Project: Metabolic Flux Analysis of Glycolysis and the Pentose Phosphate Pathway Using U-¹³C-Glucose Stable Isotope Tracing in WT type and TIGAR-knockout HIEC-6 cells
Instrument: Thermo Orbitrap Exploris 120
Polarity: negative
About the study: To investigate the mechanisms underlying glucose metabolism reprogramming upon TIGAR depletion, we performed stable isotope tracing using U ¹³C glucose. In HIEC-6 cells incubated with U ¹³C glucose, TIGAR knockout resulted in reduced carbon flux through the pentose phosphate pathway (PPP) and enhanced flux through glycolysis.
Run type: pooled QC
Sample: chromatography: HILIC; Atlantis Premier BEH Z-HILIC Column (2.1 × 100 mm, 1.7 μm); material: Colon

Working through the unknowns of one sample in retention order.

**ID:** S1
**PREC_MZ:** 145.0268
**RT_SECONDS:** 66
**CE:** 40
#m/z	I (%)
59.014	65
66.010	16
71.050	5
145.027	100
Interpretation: Tentative composition C5HN6-. This scan alone may not settle the call. The spectrum may be mixed.

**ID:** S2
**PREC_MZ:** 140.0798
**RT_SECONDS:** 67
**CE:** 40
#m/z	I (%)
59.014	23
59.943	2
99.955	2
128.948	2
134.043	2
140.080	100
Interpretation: Composition C8H11O2-; not identified further. The selected precursor is its M+1 isotope peak. Estimated probability 0.90.

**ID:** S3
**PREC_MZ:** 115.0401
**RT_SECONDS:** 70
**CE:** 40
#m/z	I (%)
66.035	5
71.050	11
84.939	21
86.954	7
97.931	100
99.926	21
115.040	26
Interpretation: Ion C5H7O3-, likely [M-H]- of C5H8O3; structure open. The spectrum may be mixed.

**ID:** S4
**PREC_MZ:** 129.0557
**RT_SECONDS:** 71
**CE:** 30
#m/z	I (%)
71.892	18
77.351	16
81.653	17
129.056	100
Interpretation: Composition C6H9O3-; not identified further. This scan alone may not settle the call.

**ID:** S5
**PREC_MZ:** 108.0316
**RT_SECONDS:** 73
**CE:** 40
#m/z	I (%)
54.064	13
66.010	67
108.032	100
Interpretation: Composition C3H2N5-; not identified further. Possibly formed in the source. Estimated probability 0.96.

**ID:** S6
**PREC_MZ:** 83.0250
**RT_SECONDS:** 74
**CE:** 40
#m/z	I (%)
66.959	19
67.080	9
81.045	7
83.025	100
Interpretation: Tentative composition C3H3N2O-. The spectrum may be mixed.

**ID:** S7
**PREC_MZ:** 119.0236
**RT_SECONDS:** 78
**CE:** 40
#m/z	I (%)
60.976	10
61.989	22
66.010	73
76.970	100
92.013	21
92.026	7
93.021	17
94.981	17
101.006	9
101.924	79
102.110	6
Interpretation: Unknown. The spectrum may be mixed.

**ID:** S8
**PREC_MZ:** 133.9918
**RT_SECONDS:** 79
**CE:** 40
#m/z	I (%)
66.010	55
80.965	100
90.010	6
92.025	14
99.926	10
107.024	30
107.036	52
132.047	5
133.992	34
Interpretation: Unassigned. The spectrum may be mixed.

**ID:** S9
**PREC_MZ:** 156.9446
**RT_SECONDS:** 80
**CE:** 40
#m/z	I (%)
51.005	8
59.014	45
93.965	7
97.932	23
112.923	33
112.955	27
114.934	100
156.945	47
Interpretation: Probably not a sample metabolite as such: nickel adduct ion, NiC5H2NNa-. Estimated probability 0.86. The spectrum may be mixed.

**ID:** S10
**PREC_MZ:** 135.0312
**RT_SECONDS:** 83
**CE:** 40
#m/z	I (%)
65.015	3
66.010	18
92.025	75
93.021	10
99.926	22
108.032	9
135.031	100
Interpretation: Tentative composition C5H3N4O-. This spectrum alone may not be enough to confirm it. Estimated probability 0.84. The spectrum may be mixed.
Assigned peaks: m/z 65.015 C3HN2- loss of C2H2N2O; m/z 92.025 C4H2N3- loss of HNCO; m/z 135.031 C5H3N4O- (precursor)

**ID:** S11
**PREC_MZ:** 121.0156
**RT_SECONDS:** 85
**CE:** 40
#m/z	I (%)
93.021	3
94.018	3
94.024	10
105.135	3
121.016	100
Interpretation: Tentative composition C4HN4O-. This scan alone may not settle the call. The spectrum may be mixed.

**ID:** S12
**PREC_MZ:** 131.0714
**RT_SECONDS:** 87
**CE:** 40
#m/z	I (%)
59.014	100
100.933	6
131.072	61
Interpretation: Composition C6H11O3-; not identified further. This scan alone may not settle the call. Estimated probability 0.98.
Assigned peaks: m/z 59.014 C2H3O2- loss of C4H8O; m/z 131.072 C6H11O3- (precursor)

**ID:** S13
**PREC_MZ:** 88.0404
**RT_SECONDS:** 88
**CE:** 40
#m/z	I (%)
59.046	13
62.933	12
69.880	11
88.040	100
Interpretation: Tentative composition C3H6NO2-.

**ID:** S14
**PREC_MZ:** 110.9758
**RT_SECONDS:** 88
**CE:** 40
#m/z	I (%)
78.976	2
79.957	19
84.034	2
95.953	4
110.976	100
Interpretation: [M-H]- of CH4O4S; best candidate, uncertain: Methyl bisulfate, COS(=O)(=O)O. Estimated probability 0.65.
Ranked candidates for CH4O4S [M-H]-: 65% Methyl bisulfate, COS(=O)(=O)O; 35% none of these

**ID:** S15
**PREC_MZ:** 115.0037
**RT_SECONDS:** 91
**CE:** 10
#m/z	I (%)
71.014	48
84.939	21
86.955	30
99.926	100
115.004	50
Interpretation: Ion C4H3O4-, likely [M-H]- of C4H4O4; structure open. The spectrum may be mixed.

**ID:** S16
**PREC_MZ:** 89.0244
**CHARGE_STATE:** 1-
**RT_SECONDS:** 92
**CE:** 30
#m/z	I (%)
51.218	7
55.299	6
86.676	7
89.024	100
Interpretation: Tentative composition C3H5O3-. Another ion of the same compound would help confirm this.

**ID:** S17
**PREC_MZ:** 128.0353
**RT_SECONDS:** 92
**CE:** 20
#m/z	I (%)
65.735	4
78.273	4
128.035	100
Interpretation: Composition C5H6NO3-; not identified further. This scan alone may not settle the call.

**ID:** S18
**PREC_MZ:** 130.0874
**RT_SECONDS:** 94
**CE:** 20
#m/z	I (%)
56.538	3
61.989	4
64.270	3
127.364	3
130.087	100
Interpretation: Composition C6H12NO2-; not identified further. This scan alone may not settle the call.

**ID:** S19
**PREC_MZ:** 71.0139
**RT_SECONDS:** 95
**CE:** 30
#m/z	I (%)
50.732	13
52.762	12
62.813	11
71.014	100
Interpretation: Tentative composition C3H3O2-. This scan alone may not settle the call.

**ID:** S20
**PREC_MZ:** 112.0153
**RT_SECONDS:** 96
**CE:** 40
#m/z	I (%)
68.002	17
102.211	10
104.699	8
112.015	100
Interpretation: Composition C3H2N3O2-; not identified further. This scan alone may not settle the call. The spectrum may be mixed.

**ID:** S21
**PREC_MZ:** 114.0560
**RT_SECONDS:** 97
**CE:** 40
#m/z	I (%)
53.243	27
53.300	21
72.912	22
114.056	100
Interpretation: Tentative composition C5H8NO2-. This scan alone may not settle the call.

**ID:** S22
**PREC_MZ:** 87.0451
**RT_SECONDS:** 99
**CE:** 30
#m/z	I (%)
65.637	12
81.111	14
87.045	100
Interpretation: Tentative composition C4H7O2-. Possibly formed in the source.

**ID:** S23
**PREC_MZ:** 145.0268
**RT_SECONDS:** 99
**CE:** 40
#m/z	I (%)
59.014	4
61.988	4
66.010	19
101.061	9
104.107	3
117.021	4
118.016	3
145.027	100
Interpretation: Tentative composition C5HN6-. This scan alone may not settle the call. The spectrum may be mixed.

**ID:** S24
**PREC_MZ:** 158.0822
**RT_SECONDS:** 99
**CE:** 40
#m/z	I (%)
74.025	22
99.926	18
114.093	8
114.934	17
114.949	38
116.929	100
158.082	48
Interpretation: Tentative composition C7H12NO3-. This spectrum alone may not be enough to confirm it. Much of the strong signal is not assigned to this ion.

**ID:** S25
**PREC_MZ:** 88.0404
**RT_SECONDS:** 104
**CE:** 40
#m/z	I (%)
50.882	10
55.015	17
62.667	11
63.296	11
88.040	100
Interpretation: Tentative composition C3H6NO2-. This scan alone may not settle the call.
